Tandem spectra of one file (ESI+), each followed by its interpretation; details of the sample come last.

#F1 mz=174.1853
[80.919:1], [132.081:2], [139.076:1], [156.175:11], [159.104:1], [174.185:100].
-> Likely formula C10H23NO ([M+H]+, ion C10H24NO+). It comes off at 5.5 min.
Peak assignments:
m/z 156.175 C10H22N+ (H2O lost)
m/z 174.185 precursor

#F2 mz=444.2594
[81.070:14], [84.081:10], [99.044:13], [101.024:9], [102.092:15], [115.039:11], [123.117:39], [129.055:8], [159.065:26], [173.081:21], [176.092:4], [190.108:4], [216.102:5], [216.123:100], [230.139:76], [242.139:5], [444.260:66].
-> Tentative composition C22H38NO8+. It comes off at 5.6 min.
Ranked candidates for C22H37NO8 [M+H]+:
CCOC(=O)CCC(=O)OCCN1C(C)(C)CC(OC(=O)CCC(=O)OC)CC1(C)C (in silico): 0.12
not listed: 0.88
Peak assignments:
m/z 81.070 C6H9+
m/z 84.081 C5H10N+
m/z 99.044 C5H7O2+
m/z 101.024 C4H5O3+
m/z 102.092 C5H12NO+
m/z 115.039 C5H7O3+
m/z 123.117 C9H15+
m/z 129.055 C6H9O3+
m/z 159.065 C7H11O4+
m/z 173.081 C8H13O4+
m/z 216.102 C13H14NO2+
m/z 216.123 C10H18NO4+
m/z 230.139 C11H20NO4+
m/z 242.139 C12H20NO4+
m/z 444.260 precursor

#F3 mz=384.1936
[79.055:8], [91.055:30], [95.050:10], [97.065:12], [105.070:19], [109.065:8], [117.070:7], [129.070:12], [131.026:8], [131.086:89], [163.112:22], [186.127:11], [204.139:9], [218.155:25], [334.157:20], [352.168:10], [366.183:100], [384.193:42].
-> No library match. Tentative formulas, best first: C19H31NO5P+ 0.43; C20H31ClNO4+ 0.10. Precursor loses H2O to 366.183. Fragments with one fitting formula: 131.086 C10H11+, 129.070 C10H9+, 117.070 C9H9+, 109.065 C7H9O+, 105.070 C8H9+, 97.065 C6H9O+, 95.050 C6H7O+, 91.055 C7H7+, 79.055 C6H7+. Often a marker: 91.055 (benzyl or tropylium); isomers are possible. It comes off at 5.8 min.

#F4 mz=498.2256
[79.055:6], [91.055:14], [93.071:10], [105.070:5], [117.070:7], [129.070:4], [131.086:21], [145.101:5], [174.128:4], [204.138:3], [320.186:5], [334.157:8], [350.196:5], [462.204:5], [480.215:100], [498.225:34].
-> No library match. Tentative formulas, best first: C24H37NO8P+ 0.77; C29H33NNaO5+ 0.13. If right, neutral C24H36NO8P, [M+H]+. If C24H37NO8P+: assigned ions: 480.215 C24H35NO7P+, 462.204 C24H33NO6P+, 334.157 C18H25NO3P+, 320.186 C18H26NO4+, 174.128 C12H16N+, 145.101 C11H13+, 131.086 C10H11+, 117.070 C9H9+, 105.070 C8H9+, 93.071 C7H9+, 91.055 C7H7+, 79.055 C6H7+. Precursor loses H2O to 480.215. It comes off at 6.6 min.

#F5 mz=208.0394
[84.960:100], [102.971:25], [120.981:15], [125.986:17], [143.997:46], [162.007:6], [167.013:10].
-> Likely calcium adduct ion: CaC7H10N3O2+. It comes off at 6.7 min.

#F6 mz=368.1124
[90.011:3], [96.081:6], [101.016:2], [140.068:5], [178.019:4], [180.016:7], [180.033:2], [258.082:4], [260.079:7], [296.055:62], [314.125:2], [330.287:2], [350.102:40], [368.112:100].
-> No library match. No formula scored well. Precursor loses H2O to 350.102. Fragments with one fitting formula: 96.081 C6H10N+. It comes off at 6.9 min.

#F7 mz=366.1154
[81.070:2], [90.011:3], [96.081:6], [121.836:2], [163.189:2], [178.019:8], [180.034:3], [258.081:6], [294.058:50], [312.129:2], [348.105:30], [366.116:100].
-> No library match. No formula scored well. Precursor loses H2O to 348.105. Fragments with one fitting formula: 96.081 C6H10N+. It comes off at 6.9 min.

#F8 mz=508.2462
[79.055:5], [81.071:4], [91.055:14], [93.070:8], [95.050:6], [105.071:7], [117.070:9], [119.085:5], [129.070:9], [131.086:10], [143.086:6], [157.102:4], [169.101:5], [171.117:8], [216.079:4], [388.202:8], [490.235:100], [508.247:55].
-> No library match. Tentative formulas, best first: C26H39NO7P+ 0.80; C31H35NNaO4+ 0.12. If right, neutral C26H38NO7P, [M+H]+. If C26H39NO7P+: peaks explained: 490.235 C26H37NO6P+, 216.079 C9H15NO3P+, 171.117 C13H15+, 169.101 C13H13+, 157.102 C12H13+, 143.086 C11H11+, 131.086 C10H11+, 129.070 C10H9+, 119.085 C9H11+, 117.070 C9H9+, 105.071 C8H9+, 95.050 C6H7O+, 93.070 C7H9+, 91.055 C7H7+, 79.055 C6H7+. Precursor loses H2O to 490.235. It comes off at 7.3 min.

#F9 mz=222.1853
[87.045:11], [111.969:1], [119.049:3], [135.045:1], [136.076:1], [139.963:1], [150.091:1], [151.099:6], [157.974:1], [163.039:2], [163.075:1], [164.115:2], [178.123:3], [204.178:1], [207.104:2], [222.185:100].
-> Likely formula C14H23NO ([M+H]+, ion C14H24NO+). It comes off at 7.3 min.

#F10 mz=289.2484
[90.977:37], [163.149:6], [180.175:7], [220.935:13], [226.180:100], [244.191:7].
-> Tentative composition C15H33N2O3+. It comes off at 7.4 min.
Peak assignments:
m/z 163.149 C12H19+ (C3H14N2O3 lost)
m/z 180.175 C12H22N+ (C3H11NO3 lost)
m/z 226.180 C13H24NO2+ (C2H9NO lost)
m/z 244.191 C13H26NO3+ (C2H7N lost)

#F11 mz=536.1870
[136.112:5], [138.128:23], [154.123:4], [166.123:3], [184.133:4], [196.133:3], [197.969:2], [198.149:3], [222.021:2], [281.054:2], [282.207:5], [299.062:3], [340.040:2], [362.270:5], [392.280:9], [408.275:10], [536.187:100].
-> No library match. No formula scored well. Fragments with one fitting formula: 138.128 C9H16N+, 136.112 C9H14N+. It comes off at 7.6 min.

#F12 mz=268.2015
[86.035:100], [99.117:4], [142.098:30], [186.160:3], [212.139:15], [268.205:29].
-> Tentative composition C14H26N3O2+. It comes off at 7.7 min.
Peak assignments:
m/z 142.098 C6H12N3O+ (C8H14O lost)
m/z 212.139 C10H18N3O2+ (C4H8 lost)
m/z 268.205 precursor

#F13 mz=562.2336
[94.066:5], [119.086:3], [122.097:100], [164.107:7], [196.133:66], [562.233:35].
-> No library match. Tentative formulas, best first: C21H40NO16+ 0.78; C34H32N3O5+ 0.11. If C21H40NO16+: main product ions: 196.133 C11H18NO2+, 164.107 C10H14NO+, 122.097 C8H12N+, 94.066 C6H8N+. It comes off at 8.4 min.

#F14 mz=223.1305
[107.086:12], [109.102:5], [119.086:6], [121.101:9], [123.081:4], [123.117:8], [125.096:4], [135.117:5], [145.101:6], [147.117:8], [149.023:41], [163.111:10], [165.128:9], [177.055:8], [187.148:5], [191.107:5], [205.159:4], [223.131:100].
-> Tentative composition C11H20NaO3+. It comes off at 8.4 min.
Peak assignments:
m/z 107.086 C8H11+ (C3H9NaO3 lost)
m/z 109.102 C8H13+ (C3H7NaO3 lost)
m/z 119.086 C9H11+ (C2H9NaO3 lost)
m/z 121.101 C9H13+ (C2H7NaO3 lost)
m/z 123.081 C8H11O+ (C3H9NaO2 lost)
m/z 123.117 C9H15+ (C2H5NaO3 lost)
m/z 125.096 C8H13O+ (C3H7NaO2 lost)
m/z 135.117 C10H15+ (CH5NaO3 lost)
m/z 145.101 C11H13+ (H7NaO3 lost)
m/z 147.117 C11H15+ (H5NaO3 lost)
m/z 163.111 C11H15O+ (H5NaO2 lost)
m/z 165.128 C11H17O+ (H3NaO2 lost)
m/z 223.131 precursor

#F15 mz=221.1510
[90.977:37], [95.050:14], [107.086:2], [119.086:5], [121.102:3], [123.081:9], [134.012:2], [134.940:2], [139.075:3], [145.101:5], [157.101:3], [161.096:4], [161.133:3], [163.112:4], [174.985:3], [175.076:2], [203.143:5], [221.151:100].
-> Composition C12H22NaO2+; not identified further. Another ion of the same compound would help confirm this. It comes off at 8.8 min.

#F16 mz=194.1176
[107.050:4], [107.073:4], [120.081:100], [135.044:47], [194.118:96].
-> [M+H]+ of C11H15NO2; best candidate, uncertain: Ethyl L-phenylalanate, CCOC(=O)C(N)Cc1ccccc1. It comes off at 9.0 min.
Ranked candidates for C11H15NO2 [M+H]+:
Ethyl L-phenylalanate, CCOC(=O)C(N)Cc1ccccc1: 0.60
not listed: 0.40
Peak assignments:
m/z 120.081 C8H10N+ (C3H6O2 lost)
m/z 135.044 C8H7O2+ (C3H9N lost)
m/z 194.118 precursor

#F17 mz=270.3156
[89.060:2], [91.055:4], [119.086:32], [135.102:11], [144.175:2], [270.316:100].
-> Composition C18H40N+; not identified further. It comes off at 9.5 min.

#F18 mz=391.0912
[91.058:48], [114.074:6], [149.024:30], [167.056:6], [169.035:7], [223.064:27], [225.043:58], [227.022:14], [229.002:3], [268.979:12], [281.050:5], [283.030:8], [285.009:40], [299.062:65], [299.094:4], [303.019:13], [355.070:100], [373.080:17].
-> Likely siloxane background ion. It comes off at 9.7 min.

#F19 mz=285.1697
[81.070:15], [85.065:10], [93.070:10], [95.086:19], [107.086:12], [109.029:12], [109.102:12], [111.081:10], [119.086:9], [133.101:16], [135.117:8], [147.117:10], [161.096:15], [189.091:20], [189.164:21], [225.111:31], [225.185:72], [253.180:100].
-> Likely formula C15H24O5 ([M+H]+, ion C15H25O5+). It comes off at 9.8 min.
Peak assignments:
m/z 81.070 C6H9+
m/z 85.065 C5H9O+
m/z 93.070 C7H9+ (C8H16O5 lost)
m/z 95.086 C7H11+ (C8H14O5 lost)
m/z 107.086 C8H11+ (C7H14O5 lost)
m/z 109.029 C6H5O2+ (C9H20O3 lost)
m/z 109.102 C8H13+ (C7H12O5 lost)
m/z 111.081 C7H11O+ (C8H14O4 lost)
m/z 119.086 C9H11+ (C6H14O5 lost)
m/z 133.101 C10H13+ (C5H12O5 lost)
m/z 135.117 C10H15+ (C5H10O5 lost)
m/z 147.117 C11H15+ (C4H10O5 lost)
m/z 189.091 C12H13O2+ (C3H12O3 lost)
m/z 189.164 C14H21+ (CH4O5 lost)

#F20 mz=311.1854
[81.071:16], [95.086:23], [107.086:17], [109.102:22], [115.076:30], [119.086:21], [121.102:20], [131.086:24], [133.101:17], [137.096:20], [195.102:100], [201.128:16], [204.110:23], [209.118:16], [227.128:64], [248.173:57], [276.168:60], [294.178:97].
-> Tentative composition C17H27O5+. It comes off at 9.8 min.
Ranked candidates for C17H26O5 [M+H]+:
Botrydial, CC(=O)OC1CC(C)C(C=O)C2(O)C1C(C)(C)CC2(C)C=O: 0.25
3-Hydroxy-6,8-dimethoxy-7(11)-eremophilen-12,8-olide, COC1C2=C(C)C(=O)OC2(OC)CC2CCC(O)C(C)C21C: 0.06
COC1C2=C(C)C(=O)OC2(OC)CC2(O)CCCC(C)C12C: 0.04
not listed: 0.65
Peak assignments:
m/z 81.071 C6H9+
m/z 95.086 C7H11+
m/z 107.086 C8H11+
m/z 109.102 C8H13+
m/z 115.076 C6H11O2+ (C11H16O3 lost)
m/z 119.086 C9H11+ (C8H16O5 lost)
m/z 121.102 C9H13+ (C8H14O5 lost)
m/z 131.086 C10H11+ (C7H16O5 lost)
m/z 133.101 C10H13+ (C7H14O5 lost)
m/z 137.096 C9H13O+ (C8H14O4 lost)
m/z 195.102 C11H15O3+ (C6H12O2 lost)
m/z 201.128 C14H17O+ (C3H10O4 lost)
m/z 209.118 C12H17O3+ (C5H10O2 lost)
m/z 227.128 C12H19O4+ (C5H8O lost)

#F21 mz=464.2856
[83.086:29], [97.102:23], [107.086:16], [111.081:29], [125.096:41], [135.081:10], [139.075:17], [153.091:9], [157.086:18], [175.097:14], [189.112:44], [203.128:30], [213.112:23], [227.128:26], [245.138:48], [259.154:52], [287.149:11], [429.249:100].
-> Tentative composition C22H42NO9+. It comes off at 9.9 min.
Peak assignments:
m/z 83.086 C6H11+
m/z 97.102 C7H13+
m/z 107.086 C8H11+
m/z 111.081 C7H11O+
m/z 125.096 C8H13O+
m/z 135.081 C9H11O+
m/z 139.075 C8H11O2+
m/z 153.091 C9H13O2+
m/z 157.086 C8H13O3+
m/z 175.097 C8H15O4+
m/z 189.112 C9H17O4+
m/z 203.128 C10H19O4+
m/z 213.112 C11H17O4+
m/z 227.128 C12H19O4+
m/z 245.138 C12H21O5+
m/z 259.154 C13H23O5+
m/z 287.149 C14H23O6+ (C8H19NO3 lost)
m/z 429.249 C22H37O8+ (H2O + NH3 lost)

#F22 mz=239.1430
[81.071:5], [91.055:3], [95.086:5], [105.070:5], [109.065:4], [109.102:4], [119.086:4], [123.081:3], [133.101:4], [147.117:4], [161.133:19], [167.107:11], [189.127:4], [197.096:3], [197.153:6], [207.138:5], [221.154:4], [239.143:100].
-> Tentative composition C17H19O+. It comes off at 9.9 min.
Peak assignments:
m/z 81.071 C6H9+ (C11H10O lost)
m/z 91.055 C7H7+ (C10H12O lost)
m/z 95.086 C7H11+ (C10H8O lost)
m/z 105.070 C8H9+ (C9H10O lost)
m/z 109.065 C7H9O+ (C10H10 lost)
m/z 109.102 C8H13+ (C9H6O lost)
m/z 119.086 C9H11+ (C8H8O lost)
m/z 123.081 C8H11O+ (C9H8 lost)
m/z 133.101 C10H13+ (C7H6O lost)
m/z 147.117 C11H15+ (C6H4O lost)
m/z 189.127 C13H17O+ (C4H2 lost)
m/z 197.096 C14H13O+ (C3H6 lost)
m/z 239.143 precursor

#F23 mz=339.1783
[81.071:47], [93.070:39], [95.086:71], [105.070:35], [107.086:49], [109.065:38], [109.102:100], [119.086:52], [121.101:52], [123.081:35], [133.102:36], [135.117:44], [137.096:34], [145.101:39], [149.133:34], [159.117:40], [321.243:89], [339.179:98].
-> Likely formula C16H28O6 ([M+Na]+, ion C16H28NaO6+). Likely class: Fatty Acyls. Another ion of the same compound would help confirm this. It comes off at 9.9 min.
Peak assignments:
m/z 81.071 C6H9+
m/z 93.070 C7H9+
m/z 95.086 C7H11+
m/z 105.070 C8H9+
m/z 107.086 C8H11+
m/z 109.065 C7H9O+
m/z 109.102 C8H13+
m/z 119.086 C9H11+
m/z 121.101 C9H13+
m/z 123.081 C8H11O+
m/z 133.102 C10H13+
m/z 135.117 C10H15+
m/z 137.096 C9H13O+
m/z 145.101 C11H13+ (C5H15NaO6 lost)
m/z 149.133 C11H17+ (C5H11NaO6 lost)
m/z 159.117 C12H15+ (C4H13NaO6 lost)
m/z 339.179 precursor

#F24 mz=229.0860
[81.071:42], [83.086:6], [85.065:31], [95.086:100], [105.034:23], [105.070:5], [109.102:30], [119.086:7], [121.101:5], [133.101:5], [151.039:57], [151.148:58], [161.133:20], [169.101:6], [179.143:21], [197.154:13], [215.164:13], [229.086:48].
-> Likely formula C14H12O3 ([M+H]+, ion C14H13O3+). It comes off at 10.0 min.

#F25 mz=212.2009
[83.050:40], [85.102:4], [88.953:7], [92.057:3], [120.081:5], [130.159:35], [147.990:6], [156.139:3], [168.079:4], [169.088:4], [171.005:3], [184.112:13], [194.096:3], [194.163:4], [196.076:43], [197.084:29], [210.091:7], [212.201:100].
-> Tentative composition C13H26NO+. It comes off at 10.0 min.

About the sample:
Source given for the study: environmental samples
MS platform: Q Exactive
Method: acidic mobile phase
Setting: surface seawater, pier
Material: seawater dissolved organic matter
Title: 2D-DOM I
